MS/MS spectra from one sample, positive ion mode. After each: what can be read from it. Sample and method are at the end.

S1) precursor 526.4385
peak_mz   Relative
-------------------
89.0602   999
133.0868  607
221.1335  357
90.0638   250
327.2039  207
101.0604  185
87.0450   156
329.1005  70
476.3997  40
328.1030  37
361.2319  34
Likely formula C27H56O8 ([M+NH4]+, ion C27H60NO8+). Likely class: Organooxygen compounds. RT 560 s.
Ranked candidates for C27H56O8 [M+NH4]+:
0.11 CCCCCCCCCCCCCOCCOCCOCCOCCOCCOCCOCCO
0.06 CCCCCCCCCCCC(C)OCCOCCOCCOCCOCCOCCOCCO (in silico)
0.83 none of these
Fragment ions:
m/z 101.0604 C5H9O2+
m/z 87.0450 C4H7O2+

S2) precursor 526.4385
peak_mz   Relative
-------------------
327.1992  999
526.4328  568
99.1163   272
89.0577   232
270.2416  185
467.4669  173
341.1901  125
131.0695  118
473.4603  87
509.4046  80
Likely formula C27H56O8 ([M+NH4]+, ion C27H60NO8+). A better scan would help confirm this. RT 561 s.
Ranked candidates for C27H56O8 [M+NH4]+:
0.08 CCCCCCCCCCCCCOCCOCCOCCOCCOCCOCCOCCO
0.07 CCCCCCCCCCCC(C)OCCOCCOCCOCCOCCOCCOCCO (in silico)
0.03 CC(C)CCCCCCCCCCOCCOCCOCCOCCOCCOCCOCCO
0.03 CCCCC(CCCC)(CCCC)OCCOCCOCCOCCOCCOCCOCCO
0.79 none of these
Fragment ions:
m/z 526.4328 precursor
m/z 509.4046 C27H57O8+ (loss of NH3)
m/z 327.1992 C14H31O8+
m/z 270.2416 C16H32NO2+
m/z 131.0695 C6H11O3+
m/z 99.1163 C7H15+

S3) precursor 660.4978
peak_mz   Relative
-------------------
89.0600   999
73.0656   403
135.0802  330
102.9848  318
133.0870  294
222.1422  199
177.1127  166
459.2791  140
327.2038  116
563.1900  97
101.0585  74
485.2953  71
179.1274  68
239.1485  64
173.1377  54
Low-mass fragments fit 89.0600 C4H9O2+, 73.0656 C4H9O+. Commonly read as 89.0600 (polyethylene glycol unit), though other structures fit. RT 570 s.

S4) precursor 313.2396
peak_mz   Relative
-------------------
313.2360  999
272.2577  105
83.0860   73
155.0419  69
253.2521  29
Best ion formula, uncertain: C18H33O4+. A better scan would help confirm this. RT 573 s.

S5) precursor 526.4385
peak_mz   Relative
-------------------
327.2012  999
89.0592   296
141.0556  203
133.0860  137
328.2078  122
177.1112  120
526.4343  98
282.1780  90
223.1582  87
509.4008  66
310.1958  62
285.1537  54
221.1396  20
Likely formula C27H56O8 ([M+NH4]+, ion C27H60NO8+). Likely class: Organooxygen compounds. RT 577 s.
Fragment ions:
m/z 526.4343 precursor
m/z 509.4008 C27H57O8+ (loss of NH3)
m/z 327.2012 C14H31O8+
m/z 285.1537 C11H25O8+

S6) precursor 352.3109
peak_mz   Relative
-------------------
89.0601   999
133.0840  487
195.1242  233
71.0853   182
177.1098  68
Low-mass fragments fit 89.0601 C4H9O2+, 71.0853 C5H11+. Commonly read as 89.0601 (polyethylene glycol unit), though other structures fit. RT 577 s.

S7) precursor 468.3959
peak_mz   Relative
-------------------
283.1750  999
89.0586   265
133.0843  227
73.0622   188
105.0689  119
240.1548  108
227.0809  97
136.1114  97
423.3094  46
Likely formula C24H50O7 ([M+NH4]+, ion C24H54NO7+). RT 581 s.
Ranked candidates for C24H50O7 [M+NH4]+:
0.17 Hexaethylene glycol monododecyl ether, CCCCCCCCCCCCOCCOCCOCCOCCOCCOCCO
0.08 CCCCCCCCCCC(C)OCCOCCOCCOCCOCCOCCO (in silico)
0.75 none of these
Fragment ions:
m/z 283.1750 C12H27O7+
m/z 105.0689 C8H9+

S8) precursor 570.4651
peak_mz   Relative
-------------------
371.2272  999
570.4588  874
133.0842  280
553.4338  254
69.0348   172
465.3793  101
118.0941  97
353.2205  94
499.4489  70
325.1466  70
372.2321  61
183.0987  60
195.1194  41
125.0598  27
Likely formula C29H60O9 ([M+NH4]+, ion C29H64NO9+). A better scan would help confirm this. RT 584 s.
Ranked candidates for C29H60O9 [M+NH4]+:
0.19 CCCCCCCCCCCC(C)OCCOCCOCCOCCOCCOCCOCCOCCO
0.10 CCCCCCCCCCCCCOCCOCCOCCOCCOCCOCCOCCOCCO
0.03 CCCCCCCCCCC(CC)OCCOCCOCCOCCOCCOCCOCCOCCO (in silico)
0.68 none of these
Fragment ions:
m/z 570.4588 precursor
m/z 553.4338 C29H61O9+ (loss of NH3)
m/z 465.3793 C25H53O7+
m/z 371.2272 C16H35O9+

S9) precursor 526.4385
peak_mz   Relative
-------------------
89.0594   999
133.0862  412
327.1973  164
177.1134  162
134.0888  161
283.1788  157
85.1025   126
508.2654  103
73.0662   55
Best ion formula, uncertain: C27H60NO8+. A better scan would help confirm this. RT 593 s.

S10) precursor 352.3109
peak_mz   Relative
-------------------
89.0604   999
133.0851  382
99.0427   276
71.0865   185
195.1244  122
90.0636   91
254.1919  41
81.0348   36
Tentatively 2-[2-[2-(2-decoxyethoxy)ethoxy]ethoxy]ethanol, CCCCCCCCCCOCCOCCOCCOCCO or a related isomer (C18H38O5, [M+NH4]+). Likely class: Organooxygen compounds. RT 594 s.
Ranked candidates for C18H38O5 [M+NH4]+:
0.33 2-[2-[2-(2-decoxyethoxy)ethoxy]ethoxy]ethanol, CCCCCCCCCCOCCOCCOCCOCCO
0.08 2-[2-[2-[2-(8-methylnonoxy)ethoxy]ethoxy]ethoxy]ethanol, CC(C)CCCCCCCOCCOCCOCCOCCO
0.59 none of these
Fragment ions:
m/z 71.0865 C5H11+

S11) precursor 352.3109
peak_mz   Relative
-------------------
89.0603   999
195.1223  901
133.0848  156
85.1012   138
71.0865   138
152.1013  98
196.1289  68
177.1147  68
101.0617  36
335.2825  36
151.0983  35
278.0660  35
Low-mass fragments fit 89.0603 C4H9O2+, 85.1012 C6H13+, 71.0865 C5H11+. Commonly read as 89.0603 (polyethylene glycol unit), though other structures fit. RT 594 s.

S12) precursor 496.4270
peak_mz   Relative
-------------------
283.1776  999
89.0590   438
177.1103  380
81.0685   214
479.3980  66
Low-mass fragments fit 89.0590 C4H9O2+. Commonly read as 89.0590 (polyethylene glycol unit), though other structures fit. RT 605 s.

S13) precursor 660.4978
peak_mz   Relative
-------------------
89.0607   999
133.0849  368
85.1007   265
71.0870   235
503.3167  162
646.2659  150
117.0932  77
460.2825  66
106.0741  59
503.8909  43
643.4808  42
Likely formula C32H66O12 ([M+NH4]+, ion C32H70NO12+). Likely class: Organooxygen compounds. A better scan would help confirm this. RT 608 s.
Ranked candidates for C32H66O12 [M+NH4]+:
0.38 CCCCCCCCCCOCCOCCOCCOCCOCCOCCOCCOCCOCCOCCOCCO
0.62 none of these
Fragment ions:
m/z 133.0849 C6H13O3+
m/z 89.0607 C4H9O2+
m/z 85.1007 C6H13+

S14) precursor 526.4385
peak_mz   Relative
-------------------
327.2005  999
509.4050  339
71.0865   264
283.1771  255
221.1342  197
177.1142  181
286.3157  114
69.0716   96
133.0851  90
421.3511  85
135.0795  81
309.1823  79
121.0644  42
Likely formula C27H56O8 ([M+NH4]+, ion C27H60NO8+). A better scan would help confirm this. RT 609 s.
Ranked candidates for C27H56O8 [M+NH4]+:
0.08 CCCCCCCCCCCC(C)OCCOCCOCCOCCOCCOCCOCCO (in silico)
0.08 CCCCCCCCCCCCCOCCOCCOCCOCCOCCOCCOCCO
0.03 CCCCC(CCCC)(CCCC)OCCOCCOCCOCCOCCOCCOCCO
0.81 none of these
Fragment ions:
m/z 509.4050 C27H57O8+ (loss of NH3)
m/z 421.3511 C23H49O6+
m/z 327.2005 C14H31O8+
m/z 135.0795 C9H11O+
m/z 121.0644 C8H9O+
m/z 71.0865 C5H11+

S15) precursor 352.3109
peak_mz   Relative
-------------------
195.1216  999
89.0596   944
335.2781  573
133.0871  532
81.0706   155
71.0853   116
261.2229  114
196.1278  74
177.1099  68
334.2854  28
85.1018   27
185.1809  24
Low-mass fragments fit 89.0596 C4H9O2+, 81.0706 C6H9+, 71.0853 C5H11+. Commonly read as 89.0596 (polyethylene glycol unit), though other structures fit. RT 610 s.

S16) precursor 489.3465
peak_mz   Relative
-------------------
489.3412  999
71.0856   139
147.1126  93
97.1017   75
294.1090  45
Best ion formula, uncertain: C26H49O8+. RT 614 s.
Ranked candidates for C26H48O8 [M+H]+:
0.25 CCOC(=O)C(OCCC(C)CCCC(C)CCCC(C)C)C(O)(C(=O)OCC)C(=O)OCC
0.75 none of these
Fragment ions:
m/z 489.3412 precursor
m/z 97.1017 C7H13+
m/z 71.0856 C5H11+

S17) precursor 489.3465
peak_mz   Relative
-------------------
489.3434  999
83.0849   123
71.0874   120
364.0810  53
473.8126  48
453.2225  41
Best ion formula, uncertain: C26H49O8+. RT 614 s.

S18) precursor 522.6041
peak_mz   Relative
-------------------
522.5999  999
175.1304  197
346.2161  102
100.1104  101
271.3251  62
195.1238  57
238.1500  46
Best ion formula, uncertain: C36H76N+. A better scan would help confirm this. RT 626 s.

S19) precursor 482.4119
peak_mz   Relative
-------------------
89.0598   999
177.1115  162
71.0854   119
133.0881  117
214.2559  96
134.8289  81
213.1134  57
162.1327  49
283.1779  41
Tentatively CCCCCCCCCCCCCOCCOCCOCCOCCOCCOCCO or a related isomer (C25H52O7, [M+NH4]+). Likely class: Organooxygen compounds. RT 627 s.
Ranked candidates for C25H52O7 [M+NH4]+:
0.30 CCCCCCCCCCCCCOCCOCCOCCOCCOCCOCCO
0.04 CC(C)CCCCCCCCCCOCCOCCOCCOCCOCCOCCO
0.66 none of these
Fragment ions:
m/z 71.0854 C5H11+

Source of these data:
Instrument: 6560 Q-TOF LC/MS
Study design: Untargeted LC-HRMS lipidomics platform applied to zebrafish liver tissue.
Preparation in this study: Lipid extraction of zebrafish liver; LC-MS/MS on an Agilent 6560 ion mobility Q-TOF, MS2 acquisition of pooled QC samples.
Sample metadata: run type: pooled QC
Dataset: Lipidomics of zebrafish liver tissues
